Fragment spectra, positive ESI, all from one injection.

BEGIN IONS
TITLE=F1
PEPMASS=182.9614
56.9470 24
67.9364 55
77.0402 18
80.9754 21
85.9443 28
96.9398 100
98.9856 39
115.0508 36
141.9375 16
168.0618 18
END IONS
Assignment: Likely inorganic or metal-containing ion. RT 40.0 min.

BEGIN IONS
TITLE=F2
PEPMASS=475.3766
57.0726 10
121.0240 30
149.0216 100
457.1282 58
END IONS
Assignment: Ion C30H51O4+, likely [M+H]+ of C30H50O4; structure open. RT 38.4 min.

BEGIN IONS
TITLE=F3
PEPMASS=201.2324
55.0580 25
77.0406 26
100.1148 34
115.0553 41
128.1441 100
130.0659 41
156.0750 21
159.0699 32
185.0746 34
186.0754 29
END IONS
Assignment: Ion C12H29N2+, likely [M+H]+ of C12H28N2; structure open. Much of the strong signal is not assigned to this ion. RT 39.8 min.

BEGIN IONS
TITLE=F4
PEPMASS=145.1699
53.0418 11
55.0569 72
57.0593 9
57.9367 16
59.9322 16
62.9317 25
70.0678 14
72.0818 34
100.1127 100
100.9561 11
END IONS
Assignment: Ion C8H21N2+, likely [M+H]+ of C8H20N2; structure open. Much of the strong signal is not assigned to this ion. RT 40.0 min.

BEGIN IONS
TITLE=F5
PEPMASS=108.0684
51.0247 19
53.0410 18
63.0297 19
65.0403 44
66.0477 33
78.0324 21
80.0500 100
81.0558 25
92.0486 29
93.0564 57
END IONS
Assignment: Fragments with one fitting formula: 80.0500 C5H6N+. No formula scored well. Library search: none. RT 39.9 min.

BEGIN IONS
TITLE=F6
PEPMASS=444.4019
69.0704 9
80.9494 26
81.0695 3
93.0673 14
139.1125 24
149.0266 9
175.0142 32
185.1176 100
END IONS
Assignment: Fragments with one fitting formula: 139.1125 C9H15O+, 69.0704 C5H9+. No formula scored well. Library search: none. RT 38.9 min.

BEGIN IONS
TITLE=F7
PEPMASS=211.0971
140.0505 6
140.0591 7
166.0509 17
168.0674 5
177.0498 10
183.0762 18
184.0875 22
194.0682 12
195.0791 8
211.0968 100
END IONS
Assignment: [M+H]+ of C12H10N4; best candidate, uncertain: 2,3-Phenazinediamine, Nc1cc2nc3ccccc3nc2cc1N. RT 39.8 min.

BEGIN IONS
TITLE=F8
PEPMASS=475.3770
121.0256 5
149.0245 100 C8H5O3+
313.1022 11
END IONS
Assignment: Tentatively Diundecyl phthalate, CCCCCCCCCCCOC(=O)c1ccccc1C(=O)OCCCCCCCCCCC or a related isomer (C30H50O4, [M+H]+). RT 38.5 min.
Chance of each structure for C30H50O4 [M+H]+: Diundecyl phthalate, CCCCCCCCCCCOC(=O)c1ccccc1C(=O)OCCCCCCCCCCC 0.52; other 0.48

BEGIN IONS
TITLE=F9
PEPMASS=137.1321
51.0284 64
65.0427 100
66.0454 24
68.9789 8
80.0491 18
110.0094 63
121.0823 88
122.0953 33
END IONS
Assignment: Ion formula probably C10H17+. Much of the strong signal is not assigned to this ion. RT 39.9 min.

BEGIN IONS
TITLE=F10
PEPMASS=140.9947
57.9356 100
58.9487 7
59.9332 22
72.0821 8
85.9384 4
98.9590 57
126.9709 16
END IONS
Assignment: Likely inorganic or metal-containing ion. RT 40.0 min.

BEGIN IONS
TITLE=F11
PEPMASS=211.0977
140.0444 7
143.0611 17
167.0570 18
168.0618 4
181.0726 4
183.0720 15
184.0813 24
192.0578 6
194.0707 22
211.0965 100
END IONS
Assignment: Composition C12H11N4+; not identified further. RT 39.8 min.

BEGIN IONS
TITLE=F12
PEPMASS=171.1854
55.0568 45
57.9393 41
70.0654 12 C4H8N+
72.0450 41
72.0799 48 C4H10N+
85.0896 9
96.0417 5
100.1115 100 C6H14N+
128.1445 22 C8H18N+
END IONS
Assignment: Ion C10H23N2+, likely [M+H]+ of C10H22N2; structure open. RT 39.7 min.

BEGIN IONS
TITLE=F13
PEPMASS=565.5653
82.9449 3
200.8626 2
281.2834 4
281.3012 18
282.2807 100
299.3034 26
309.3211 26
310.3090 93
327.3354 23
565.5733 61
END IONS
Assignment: Formula candidates: C36H73N2O2+ (60% of fragment height). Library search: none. RT 38.7 min.

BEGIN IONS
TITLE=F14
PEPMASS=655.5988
282.2820 9
283.2696 6
399.3325 15
399.3695 23
417.3578 6 C24H49O5+
637.5336 12
637.5870 100 C39H77N2O4+
637.6423 2
655.5997 52 C39H79N2O5+ (precursor)
END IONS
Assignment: Ion C39H79N2O5+, likely [M+H]+ of C39H78N2O5; structure open. Likely class: Fatty Acyls. A better scan would help confirm this. RT 37.6 min.
Chance of each structure for C39H78N2O5 [M+H]+: CCCCCCCCCCCCCCCC(=O)N(CCO)CC(O)CN(CCO)C(=O)CCCCCCCCCCCCCCC 0.43; CCCCCCCCCCCCCCCC(=O)N(CCO)C(C(C)O)N(CCO)C(=O)CCCCCCCCCCCCCCC 0.12; other 0.45

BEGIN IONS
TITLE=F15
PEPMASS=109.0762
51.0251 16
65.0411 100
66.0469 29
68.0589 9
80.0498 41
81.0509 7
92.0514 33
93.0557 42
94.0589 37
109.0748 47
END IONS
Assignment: Ion C6H9N2+, likely [M+H]+ of C6H8N2; structure open. RT 40.0 min.

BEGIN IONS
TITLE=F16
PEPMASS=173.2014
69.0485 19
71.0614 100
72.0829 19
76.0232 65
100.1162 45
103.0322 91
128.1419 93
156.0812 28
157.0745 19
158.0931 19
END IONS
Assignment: Composition C10H25N2+; not identified further. A better scan would help confirm this. RT 39.9 min.

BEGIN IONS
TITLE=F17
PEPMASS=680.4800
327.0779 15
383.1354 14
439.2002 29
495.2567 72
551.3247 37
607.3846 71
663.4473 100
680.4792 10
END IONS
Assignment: Ion formula probably C42H67NO4P+. Another ion of the same compound would help confirm this. RT 37.0 min.

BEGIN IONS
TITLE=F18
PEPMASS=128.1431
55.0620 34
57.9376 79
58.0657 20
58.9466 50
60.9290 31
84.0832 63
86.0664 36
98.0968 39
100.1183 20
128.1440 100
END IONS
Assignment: Ion C8H18N+, likely [M+H]+ of C8H17N; structure open. Much of the strong signal is not assigned to this ion. RT 40.0 min.

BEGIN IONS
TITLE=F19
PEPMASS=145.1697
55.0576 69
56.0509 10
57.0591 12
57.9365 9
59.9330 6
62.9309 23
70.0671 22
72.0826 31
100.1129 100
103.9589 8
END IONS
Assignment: Ion C8H21N2+, likely [M+H]+ of C8H20N2; structure open. Much of the strong signal is not assigned to this ion. RT 40.0 min.

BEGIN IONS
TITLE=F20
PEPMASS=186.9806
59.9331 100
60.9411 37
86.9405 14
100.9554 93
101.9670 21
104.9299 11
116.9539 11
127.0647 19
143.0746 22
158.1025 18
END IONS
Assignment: Likely inorganic or metal-containing ion. RT 40.0 min.

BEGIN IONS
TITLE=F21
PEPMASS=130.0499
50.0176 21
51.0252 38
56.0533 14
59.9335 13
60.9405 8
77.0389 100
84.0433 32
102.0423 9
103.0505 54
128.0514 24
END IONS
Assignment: Composition C5H8NO3+; not identified further. Much of the strong signal is not assigned to this ion. RT 40.0 min.

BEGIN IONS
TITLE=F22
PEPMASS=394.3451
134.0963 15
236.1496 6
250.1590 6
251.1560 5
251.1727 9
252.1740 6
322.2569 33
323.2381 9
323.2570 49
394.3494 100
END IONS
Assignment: Ion formula probably C28H44N+. This spectrum alone may not be enough to confirm it. RT 38.3 min.

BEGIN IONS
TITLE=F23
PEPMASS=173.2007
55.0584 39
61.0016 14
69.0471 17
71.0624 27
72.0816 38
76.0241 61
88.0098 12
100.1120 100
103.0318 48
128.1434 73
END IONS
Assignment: Ion C10H25N2+, likely [M+H]+ of C10H24N2; structure open. RT 40.0 min.

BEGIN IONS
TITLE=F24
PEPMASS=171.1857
55.0572 37
56.0547 2
57.9371 9
70.0691 5
72.0470 9
72.0817 44 C4H10N+
85.0862 3
93.0615 8
100.1129 100 C6H14N+
128.1447 6 C8H18N+
END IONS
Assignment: Ion C10H23N2+, likely [M+H]+ of C10H22N2; structure open. RT 39.8 min.

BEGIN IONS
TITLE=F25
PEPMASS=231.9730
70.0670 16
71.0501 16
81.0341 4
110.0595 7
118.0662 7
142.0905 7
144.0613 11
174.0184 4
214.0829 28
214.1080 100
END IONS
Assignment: No formula scored well. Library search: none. RT 38.7 min.

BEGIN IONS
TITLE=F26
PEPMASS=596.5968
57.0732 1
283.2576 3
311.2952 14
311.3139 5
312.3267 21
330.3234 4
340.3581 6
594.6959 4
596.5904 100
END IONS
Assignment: Formula candidates: C38H78NO3+ (56% of fragment height). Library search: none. RT 37.7 min.

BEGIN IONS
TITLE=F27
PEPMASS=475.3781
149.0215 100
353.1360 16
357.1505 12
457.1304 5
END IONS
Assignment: Ion formula probably C30H51O4+. Much of the strong signal is not assigned to this ion. RT 38.5 min.

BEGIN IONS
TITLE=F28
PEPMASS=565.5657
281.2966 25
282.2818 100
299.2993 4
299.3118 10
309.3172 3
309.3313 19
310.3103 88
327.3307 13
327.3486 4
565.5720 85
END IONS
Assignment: Composition C36H73N2O2+; not identified further. A better scan would help confirm this. RT 38.8 min.

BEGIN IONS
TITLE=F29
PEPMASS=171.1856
55.0569 29
68.0433 3
72.0450 11
72.0810 33 C4H10N+
72.0870 9
94.0638 7
100.1128 100 C6H14N+
128.1456 23
END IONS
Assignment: Ion C10H23N2+, likely [M+H]+ of C10H22N2; structure open. RT 39.9 min.

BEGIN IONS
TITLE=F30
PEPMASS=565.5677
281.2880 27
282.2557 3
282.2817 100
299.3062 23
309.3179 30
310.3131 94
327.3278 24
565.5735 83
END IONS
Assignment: Formula candidates: C36H73N2O2+ (88% of fragment height). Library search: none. RT 38.9 min.

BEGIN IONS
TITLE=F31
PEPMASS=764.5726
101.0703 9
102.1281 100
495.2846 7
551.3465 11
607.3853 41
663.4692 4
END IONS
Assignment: Fragments with one fitting formula: 102.1281 C6H16N+, 101.0703 C4H9N2O+. No formula scored well. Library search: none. RT 37.1 min.

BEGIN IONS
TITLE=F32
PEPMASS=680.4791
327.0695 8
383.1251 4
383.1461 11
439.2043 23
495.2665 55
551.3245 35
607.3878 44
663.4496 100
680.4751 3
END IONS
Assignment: Composition C42H67NO4P+; not identified further. Another ion of the same compound would help confirm this. RT 37.1 min.

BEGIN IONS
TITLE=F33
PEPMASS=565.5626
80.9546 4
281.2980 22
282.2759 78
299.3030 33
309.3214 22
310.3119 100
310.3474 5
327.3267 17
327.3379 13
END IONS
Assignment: Composition C36H73N2O2+; not identified further. A better scan would help confirm this. RT 38.7 min.

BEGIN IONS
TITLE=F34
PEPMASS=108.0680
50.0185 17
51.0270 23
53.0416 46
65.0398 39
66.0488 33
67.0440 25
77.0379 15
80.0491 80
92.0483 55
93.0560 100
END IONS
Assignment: Fragments with one fitting formula: 80.0491 C5H6N+, 65.0398 C5H5+. No formula scored well. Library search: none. RT 40.0 min.

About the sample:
Source given for the study: vinegar
Acquired on: Agilent 5977B,  TripleTOF5600
Material: commercial vinegar
Dataset: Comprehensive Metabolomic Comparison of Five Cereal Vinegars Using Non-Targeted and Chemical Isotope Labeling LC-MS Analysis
Tags: GC-MS, LC-MS
